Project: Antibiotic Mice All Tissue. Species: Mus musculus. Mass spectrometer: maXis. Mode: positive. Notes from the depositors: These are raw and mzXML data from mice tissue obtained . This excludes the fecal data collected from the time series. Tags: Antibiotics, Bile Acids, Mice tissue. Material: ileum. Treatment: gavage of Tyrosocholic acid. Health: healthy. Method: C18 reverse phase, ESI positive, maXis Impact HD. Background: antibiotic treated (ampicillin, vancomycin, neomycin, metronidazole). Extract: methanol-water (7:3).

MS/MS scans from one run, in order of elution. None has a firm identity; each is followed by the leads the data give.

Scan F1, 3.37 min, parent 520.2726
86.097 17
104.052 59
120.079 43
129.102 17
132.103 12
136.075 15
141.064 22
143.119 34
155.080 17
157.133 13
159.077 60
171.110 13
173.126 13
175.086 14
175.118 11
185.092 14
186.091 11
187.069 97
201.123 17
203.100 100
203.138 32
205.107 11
Ion formula probably C25H38N5O7+. A better scan would help confirm this.
Peak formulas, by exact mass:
- m/z 86.097 C5H12N+
- m/z 129.102 C6H13N2O+
- m/z 136.075 C8H10NO+
- m/z 143.119 C7H15N2O+
- m/z 155.080 C5H9N5O+•
- m/z 157.133 C8H17N2O+
- m/z 159.077 C6H11N2O3+
- m/z 175.086 C10H11N2O+
- m/z 175.118 C6H15N4O2+
- m/z 185.092 C8H13N2O3+
- m/z 186.091 C12H12NO+
- m/z 187.069 C5H9N5O3+•
- m/z 201.123 C9H17N2O3+
- m/z 203.138 C9H19N2O3+

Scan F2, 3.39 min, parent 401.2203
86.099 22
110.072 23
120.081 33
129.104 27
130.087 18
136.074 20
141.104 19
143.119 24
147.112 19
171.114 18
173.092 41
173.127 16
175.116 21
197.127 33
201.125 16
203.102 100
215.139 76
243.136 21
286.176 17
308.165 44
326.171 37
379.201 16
Low-mass fragments fit 147.112 C6H15N2O2+, 143.119 C7H15N2O+, 130.087 C6H12NO2+. No formula scored well. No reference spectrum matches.

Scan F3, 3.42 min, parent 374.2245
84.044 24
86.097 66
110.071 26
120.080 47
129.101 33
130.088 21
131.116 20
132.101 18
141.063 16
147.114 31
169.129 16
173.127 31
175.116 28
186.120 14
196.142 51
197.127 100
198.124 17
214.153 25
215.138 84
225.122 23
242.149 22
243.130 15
Ion formula probably C17H32N3O6+.
Peak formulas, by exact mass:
- m/z 84.044 C4H6NO+
- m/z 86.097 C5H12N+
- m/z 110.071 C5H8N3+
- m/z 129.101 C6H13N2O+
- m/z 132.101 C6H14NO2+
- m/z 173.127 C8H17N2O2+
- m/z 197.127 C10H17N2O2+
- m/z 198.124 C9H16N3O2+
- m/z 214.153 C10H20N3O2+
- m/z 215.138 C10H19N2O3+
- m/z 225.122 C11H17N2O3+
- m/z 242.149 C11H20N3O3+
